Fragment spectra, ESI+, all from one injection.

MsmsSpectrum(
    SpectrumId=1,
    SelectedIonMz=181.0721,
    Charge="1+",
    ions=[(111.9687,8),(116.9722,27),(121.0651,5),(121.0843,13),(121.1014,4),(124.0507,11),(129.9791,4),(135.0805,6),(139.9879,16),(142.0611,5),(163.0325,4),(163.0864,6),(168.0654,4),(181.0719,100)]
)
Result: Composition C7H9N4O2+; not identified further. This scan alone may not settle the call. Observed at 2.5 min.

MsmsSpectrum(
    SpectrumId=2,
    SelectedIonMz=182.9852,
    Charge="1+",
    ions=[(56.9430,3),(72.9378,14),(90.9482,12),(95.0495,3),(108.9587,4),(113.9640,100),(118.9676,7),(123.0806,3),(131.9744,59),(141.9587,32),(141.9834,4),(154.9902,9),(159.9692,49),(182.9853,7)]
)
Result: Likely inorganic or metal-containing ion. (p = 0.80). Observed at 2.3 min.

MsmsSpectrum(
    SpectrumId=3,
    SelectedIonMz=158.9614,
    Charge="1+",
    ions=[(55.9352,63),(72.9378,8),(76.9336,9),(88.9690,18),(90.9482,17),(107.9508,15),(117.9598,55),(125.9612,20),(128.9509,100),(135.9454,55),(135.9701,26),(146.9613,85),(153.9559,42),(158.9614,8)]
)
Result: Likely inorganic or metal-containing ion. (p = 0.80). Observed at 2.5 min.

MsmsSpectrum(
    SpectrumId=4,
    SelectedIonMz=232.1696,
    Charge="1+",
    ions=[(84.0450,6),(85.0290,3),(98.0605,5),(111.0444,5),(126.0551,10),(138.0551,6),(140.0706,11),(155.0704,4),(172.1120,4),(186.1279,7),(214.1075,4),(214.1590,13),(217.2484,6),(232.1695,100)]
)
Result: Ion formula probably C15H22NO+. Observed at 2.3 min.

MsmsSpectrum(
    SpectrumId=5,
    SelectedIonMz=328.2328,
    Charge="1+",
    ions=[(70.0658,4),(89.0602,56,"C4H9O2+"),(133.0860,36,"C6H13O3+ (C8H21NO4 lost)"),(169.1333,4),(177.1121,17,"C8H17O4+ (C6H17NO3 lost)"),(220.9266,10),(220.9509,4),(254.1387,3),(268.1182,3),(283.1750,100,"C12H27O7+ (C2H7N lost)"),(292.1175,4),(310.1278,5),(310.1644,4),(328.2307,17,"C14H34NO7+ precursor")]
)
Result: Tentatively CCOCCOCCOCCOCCOCCOCCO (C14H30O7, [M+NH4]+). (p = 0.60). Observed at 2.7 min.
Possible structures for C14H30O7 [M+NH4]+ (probability): CCOCCOCCOCCOCCOCCOCCO (0.60); something else (0.40)

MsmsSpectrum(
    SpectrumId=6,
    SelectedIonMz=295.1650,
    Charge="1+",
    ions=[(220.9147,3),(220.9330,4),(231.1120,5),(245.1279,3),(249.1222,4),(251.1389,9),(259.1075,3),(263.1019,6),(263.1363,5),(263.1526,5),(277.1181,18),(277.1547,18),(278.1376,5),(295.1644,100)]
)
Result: C15H23N2O4+; most likely C15H22N2O4 as [M+H]+. No structure assigned. Observed at 2.3 min.

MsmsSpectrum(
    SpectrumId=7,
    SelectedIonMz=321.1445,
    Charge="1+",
    ions=[(59.0611,12,"C2H7N2+"),(178.1100,5,"C10H14N2O+•"),(202.9388,3),(220.9221,2),(243.1130,2,"C14H15N2O2+ (C2H6O3 lost)"),(245.1283,3,"C14H17N2O2+ (C2H4O3 lost)"),(261.1234,2,"C14H17N2O3+ (C2H4O2 lost)"),(271.1077,32,"C15H15N2O3+ (CH6O2 lost)"),(277.1546,12,"C15H21N2O3+ (CO2 lost)"),(289.1178,6),(303.0997,3),(303.1338,20,"C16H19N2O4+ (H2O lost)"),(304.1171,2),(321.1443,100,"C16H21N2O5+ precursor")]
)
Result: C16H21N2O5+; most likely C16H20N2O5 as [M+H]+. No structure assigned. (p = 0.78). Observed at 2.5 min.

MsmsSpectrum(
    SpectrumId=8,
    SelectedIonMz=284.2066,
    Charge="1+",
    ions=[(89.0603,35,"C4H9O2+ (C8H21NO4 lost)"),(133.0860,30,"C6H13O3+ (C6H17NO3 lost)"),(151.0964,2),(177.1122,6),(195.1229,2),(210.1490,3),(216.2258,3),(216.2385,17),(239.1489,100,"C10H23O6+ (C2H7N lost)"),(266.1515,5),(266.1752,4),(284.2063,4,"C12H30NO6+ precursor")]
)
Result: Tentatively 3,6,9,12,15-Pentaoxaheptadecan-1-ol, CCOCCOCCOCCOCCOCCO (C12H26O6, [M+NH4]+). (p = 0.52). Observed at 2.4 min.
Possible structures for C12H26O6 [M+NH4]+ (probability): 3,6,9,12,15-Pentaoxaheptadecan-1-ol, CCOCCOCCOCCOCCOCCO (0.52); something else (0.48)

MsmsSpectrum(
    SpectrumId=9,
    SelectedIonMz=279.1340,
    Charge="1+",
    ions=[(163.0865,12,"C9H11N2O+ (C5H8O3 lost)"),(170.0811,3,"C8H12NO3+ (C6H7NO lost)"),(219.1126,3,"C12H15N2O2+ (C2H4O2 lost)"),(220.9186,2),(229.0967,2,"C13H13N2O2+ (CH6O2 lost)"),(229.1329,2),(233.1282,3,"C13H17N2O2+ (CH2O2 lost)"),(235.1438,2,"C13H19N2O2+ (CO2 lost)"),(247.1078,6,"C13H15N2O3+ (CH4O lost)"),(247.1444,6),(261.1234,19,"C14H17N2O3+ (H2O lost)"),(261.1593,6),(262.1067,2),(279.1335,100,"C14H19N2O4+ precursor")]
)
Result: C14H19N2O4+; most likely C14H18N2O4 as [M+H]+. No structure assigned. (p = 0.77). Observed at 2.4 min.

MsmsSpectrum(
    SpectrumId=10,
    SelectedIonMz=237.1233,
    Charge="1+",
    ions=[(120.0810,100,"C8H10N+ (C4H7NO3 lost)"),(121.0650,2),(136.0619,3),(163.0753,5,"C10H11O2+ (C2H6N2O lost)"),(177.1022,51,"C10H13N2O+ (C2H4O2 lost)"),(180.1019,88,"C10H14NO2+ (C2H3NO lost)"),(205.0971,6,"C11H13N2O2+ (CH4O lost)"),(216.8078,4),(219.1124,3),(237.1230,47,"C12H17N2O3+ precursor")]
)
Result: [M+H]+ of C12H16N2O3; a weak lead is methyl (2S)-2-[(2-aminoacetyl)amino]-3-phenylpropanoate, COC(=O)C(Cc1ccccc1)NC(=O)CN or something close to it. (p = 0.52). Observed at 2.4 min.
Possible structures for C12H16N2O3 [M+H]+ (probability): methyl (2S)-2-[(2-aminoacetyl)amino]-3-phenylpropanoate, COC(=O)C(Cc1ccccc1)NC(=O)CN (0.44); something else (0.56)

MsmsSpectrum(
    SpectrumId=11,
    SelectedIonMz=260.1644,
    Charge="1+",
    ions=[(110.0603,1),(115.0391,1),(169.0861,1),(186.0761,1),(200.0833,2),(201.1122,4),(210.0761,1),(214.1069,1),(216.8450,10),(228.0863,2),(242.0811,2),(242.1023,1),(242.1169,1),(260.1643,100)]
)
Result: Ion formula probably C16H22NO2+. Observed at 2.4 min.

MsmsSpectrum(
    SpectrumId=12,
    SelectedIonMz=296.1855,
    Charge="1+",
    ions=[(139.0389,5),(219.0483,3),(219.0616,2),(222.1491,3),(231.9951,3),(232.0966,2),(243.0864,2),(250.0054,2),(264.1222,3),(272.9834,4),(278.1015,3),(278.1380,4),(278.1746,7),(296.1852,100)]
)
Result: Ion formula probably C16H26NO4+. Observed at 2.4 min.

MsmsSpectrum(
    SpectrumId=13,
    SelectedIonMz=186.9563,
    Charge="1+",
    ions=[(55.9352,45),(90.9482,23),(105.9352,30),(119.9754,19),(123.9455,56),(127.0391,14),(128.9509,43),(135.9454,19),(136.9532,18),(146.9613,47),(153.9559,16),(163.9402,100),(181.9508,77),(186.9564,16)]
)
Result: Likely inorganic or metal-containing ion. (p = 0.80). Observed at 2.4 min.

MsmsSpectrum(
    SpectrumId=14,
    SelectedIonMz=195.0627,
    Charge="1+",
    ions=[(89.0602,61,"C4H9O2+ (C4H3NaO2 lost)"),(109.9590,22),(112.9672,6),(121.0649,5,"C8H9O+ (H3NaO3 lost)"),(133.0861,19),(135.0440,6,"C8H7O2+ (H5NaO2 lost)"),(135.0805,7),(138.0662,42),(149.0958,5),(153.9484,8),(171.9591,7),(177.1021,21),(178.1227,6),(195.0627,100,"C8H12NaO4+ precursor")]
)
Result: C8H12NaO4+; most likely C8H12O4 as [M+Na]+. No structure assigned. (p = 0.74). Observed at 2.6 min.
Possible structures for C8H12O4 [M+Na]+ (probability): 1,4-Cyclohexanedicarboxylic acid, O=C(O)C1CCC(C(=O)O)CC1 (0.15); something else (0.85)

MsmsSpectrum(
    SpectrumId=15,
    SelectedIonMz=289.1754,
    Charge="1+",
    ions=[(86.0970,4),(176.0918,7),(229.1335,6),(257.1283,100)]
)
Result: Composition C13H25N2O5+; not identified further. This scan alone may not settle the call. Observed at 2.4 min.

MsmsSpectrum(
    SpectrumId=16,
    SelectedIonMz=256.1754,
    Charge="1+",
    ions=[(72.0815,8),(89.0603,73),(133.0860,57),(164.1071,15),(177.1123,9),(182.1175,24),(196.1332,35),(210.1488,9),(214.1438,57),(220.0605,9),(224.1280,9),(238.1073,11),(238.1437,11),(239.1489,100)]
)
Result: Precursor loses NH3 to 239.1489. Observed at 2.4 min.

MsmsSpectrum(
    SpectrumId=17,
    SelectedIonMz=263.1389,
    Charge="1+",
    ions=[(116.0709,4,"C5H10NO2+ (C9H9NO lost)"),(120.0811,4,"C8H10N+ (C6H9NO3 lost)"),(139.0390,4,"C7H7O3+ (C7H12N2 lost)"),(161.0709,3,"C9H9N2O+ (C5H10O2 lost)"),(203.0814,11,"C11H11N2O2+ (C3H8O lost)"),(203.1173,5),(215.1180,4,"C13H15N2O+ (CH4O2 lost)"),(215.9807,4),(215.9940,11),(231.0768,3),(231.1127,18,"C13H15N2O2+ (CH4O lost)"),(245.0920,16),(245.1285,15,"C14H17N2O2+ (H2O lost)"),(263.1381,100,"C14H19N2O3+ precursor")]
)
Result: C14H19N2O3+; most likely C14H18N2O3 as [M+H]+. No structure assigned. (p = 0.84). Observed at 2.3 min.

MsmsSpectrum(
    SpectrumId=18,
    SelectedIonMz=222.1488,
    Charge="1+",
    ions=[(68.0501,4,"C4H6N+ (C9H14O2 lost)"),(99.0445,3,"C5H7O2+ (C8H13N lost)"),(106.0655,3,"C7H8N+ (C6H12O2 lost)"),(108.0811,9,"C7H10N+ (C6H10O2 lost)"),(122.0966,3,"C8H12N+ (C5H8O2 lost)"),(147.0679,2),(150.0913,17,"C9H12NO+ (C4H8O lost)"),(176.1070,26,"C11H14NO+ (C2H6O lost)"),(190.0864,4),(194.1540,4,"C12H20NO+ (CO lost)"),(204.1019,46),(204.1382,5,"C13H18NO+ (H2O lost)"),(215.9518,8),(222.1487,100,"C13H20NO2+ precursor")]
)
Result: Composition C13H20NO2+; not identified further. (p = 0.99). Observed at 2.3 min.

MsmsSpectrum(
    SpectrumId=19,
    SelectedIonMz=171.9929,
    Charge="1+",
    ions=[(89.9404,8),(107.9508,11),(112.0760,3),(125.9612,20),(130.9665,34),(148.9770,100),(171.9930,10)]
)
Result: Likely inorganic or metal-containing ion. (p = 0.80). Observed at 2.3 min.

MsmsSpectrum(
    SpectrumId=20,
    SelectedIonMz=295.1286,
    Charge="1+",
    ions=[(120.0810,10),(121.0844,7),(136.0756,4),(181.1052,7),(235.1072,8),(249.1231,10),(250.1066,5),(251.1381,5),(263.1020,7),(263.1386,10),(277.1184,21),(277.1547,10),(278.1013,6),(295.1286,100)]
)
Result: C14H19N2O5+; most likely C14H18N2O5 as [M+H]+. No structure assigned. Observed at 2.5 min.

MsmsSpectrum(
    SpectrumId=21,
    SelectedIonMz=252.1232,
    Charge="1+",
    ions=[(188.1067,4,"C12H14NO+ (CH2O2 + H2O lost)"),(192.1021,6,"C11H14NO2+ (C2H4O2 lost)"),(202.0860,5,"C12H12NO2+ (CH6O2 lost)"),(206.0813,13,"C11H12NO3+ (C2H6O lost)"),(206.1172,5,"C12H16NO2+ (CH2O2 lost)"),(216.1019,66,"C13H14NO2+ (2 H2O lost)"),(217.0775,5),(217.0907,18),(220.0603,5),(220.0969,18,"C12H14NO3+ (CH4O lost)"),(234.0762,8),(234.1124,93,"C13H16NO3+ (H2O lost)"),(234.1483,13),(252.1227,100,"C13H18NO4+ precursor")]
)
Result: C13H18NO4+; most likely C13H17NO4 as [M+H]+. No structure assigned. (p = 0.88). Observed at 2.4 min.

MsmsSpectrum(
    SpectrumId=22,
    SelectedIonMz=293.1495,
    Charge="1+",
    ions=[(163.0866,52,"C9H11N2O+ (C6H10O3 lost)"),(176.1064,2),(233.0916,3),(233.1280,3,"C13H17N2O2+ (C2H4O2 lost)"),(247.1081,3,"C13H15N2O3+ (C2H6O lost)"),(247.1439,4,"C14H19N2O2+ (CH2O2 lost)"),(248.1280,3,"C14H18NO3+ (CH3NO lost)"),(249.1228,2),(261.1234,10,"C14H17N2O3+ (CH4O lost)"),(275.1025,9),(275.1385,11),(276.0862,2),(276.1225,3),(293.1489,100,"C15H21N2O4+ precursor")]
)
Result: Ion formula probably C15H21N2O4+. (p = 0.84). Observed at 2.6 min.

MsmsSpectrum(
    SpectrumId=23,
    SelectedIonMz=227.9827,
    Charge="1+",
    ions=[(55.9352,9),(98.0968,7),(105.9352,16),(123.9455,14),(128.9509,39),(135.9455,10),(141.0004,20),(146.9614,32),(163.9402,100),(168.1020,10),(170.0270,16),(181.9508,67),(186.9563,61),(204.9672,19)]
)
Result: Likely inorganic or metal-containing ion. (p = 0.80). Observed at 2.4 min.

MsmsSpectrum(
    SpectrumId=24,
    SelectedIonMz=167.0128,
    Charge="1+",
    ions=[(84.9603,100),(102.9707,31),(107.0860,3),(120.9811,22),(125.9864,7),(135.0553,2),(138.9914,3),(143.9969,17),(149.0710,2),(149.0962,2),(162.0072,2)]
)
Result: Likely inorganic or metal-containing ion. (p = 0.80). Observed at 2.4 min.

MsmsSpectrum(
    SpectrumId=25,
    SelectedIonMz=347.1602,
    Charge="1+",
    ions=[(241.0971,11,"C14H13N2O2+ (C4H10O3 lost)"),(242.1048,4),(255.1127,3),(283.1075,4),(287.1389,3),(315.1336,100,"C17H19N2O4+ (CH4O lost)"),(347.1598,48,"C18H23N2O5+ precursor")]
)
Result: [M+H]+ of C18H22N2O5; a weak lead is COc1cc(-c2nc3c(n2O)C(=O)CC(C)(C)C3)cc(OC)c1OC or something close to it. (p = 0.52). Observed at 2.5 min.

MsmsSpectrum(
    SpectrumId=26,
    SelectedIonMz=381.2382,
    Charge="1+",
    ions=[(95.0861,3,"C7H11+"),(105.0703,17,"C8H9+"),(109.1015,6,"C8H13+"),(118.0502,2,"C4H8NO3+"),(119.0858,11,"C9H11+"),(145.1013,2,"C11H13+"),(187.1484,1,"C14H19+ (C6H14N2O5 lost)"),(201.1639,4,"C15H21+ (C5H12N2O5 lost)"),(211.1482,2),(229.1587,9,"C16H21O+ (C4H12N2O4 lost)"),(246.1852,14,"C16H24NO+ (C4H9NO4 lost)"),(363.1185,2),(363.1552,2),(381.2380,100,"C20H33N2O5+ precursor")]
)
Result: Ion formula probably C20H33N2O5+. This ion alone may not settle the call. (p = 0.61). Observed at 2.5 min.

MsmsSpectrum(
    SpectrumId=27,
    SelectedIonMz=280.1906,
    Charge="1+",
    ions=[(91.0547,1,"C7H7+ (C9H19NO3 lost)"),(178.1589,1,"C12H20N+ (C4H6O3 lost)"),(180.1385,3,"C11H18NO+ (C5H8O2 lost)"),(181.1460,1),(206.1176,1,"C12H16NO2+ (C4H10O lost)"),(206.1539,1,"C13H20NO+ (C3H6O2 lost)"),(212.1282,7,"C11H18NO3+ (C5H8 lost)"),(216.9039,4),(248.0917,7),(248.1279,1),(262.1062,1),(262.1423,1),(262.1798,2,"C16H24NO2+ (H2O lost)"),(280.1905,100,"C16H26NO3+ precursor")]
)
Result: Ion formula probably C16H26NO3+. (p = 0.64). Observed at 2.2 min.

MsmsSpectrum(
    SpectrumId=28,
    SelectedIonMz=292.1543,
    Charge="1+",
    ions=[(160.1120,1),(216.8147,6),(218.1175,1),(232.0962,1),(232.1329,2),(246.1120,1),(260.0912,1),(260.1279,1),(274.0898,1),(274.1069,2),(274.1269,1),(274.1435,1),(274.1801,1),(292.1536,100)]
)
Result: Ion formula probably C16H22NO4+. Observed at 2.3 min.

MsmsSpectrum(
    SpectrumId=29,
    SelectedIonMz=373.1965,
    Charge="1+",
    ions=[(70.0658,7,"C4H8N+"),(72.0815,5,"C4H10N+"),(86.0970,12,"C5H12N+"),(130.0863,5,"C6H12NO2+"),(220.9209,11),(220.9376,9),(220.9492,7),(220.9594,6),(227.1390,10,"C11H19N2O3+ (C6H10O4 lost)"),(271.1290,7,"C12H19N2O5+ (C5H10O2 lost)"),(314.1841,5,"C15H26N2O5+•"),(329.1501,4),(355.1501,5),(373.1971,100,"C17H29N2O7+ precursor")]
)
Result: C17H29N2O7+; most likely C17H28N2O7 as [M+H]+. No structure assigned. This scan alone may not settle the call. (p = 0.88). Observed at 2.5 min.

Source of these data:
Source given for the study: environmental samples
Run details: extract: PPL solid-phase extraction; method: laboratory 8; material: algae extract 15% in marine DOM
Dataset: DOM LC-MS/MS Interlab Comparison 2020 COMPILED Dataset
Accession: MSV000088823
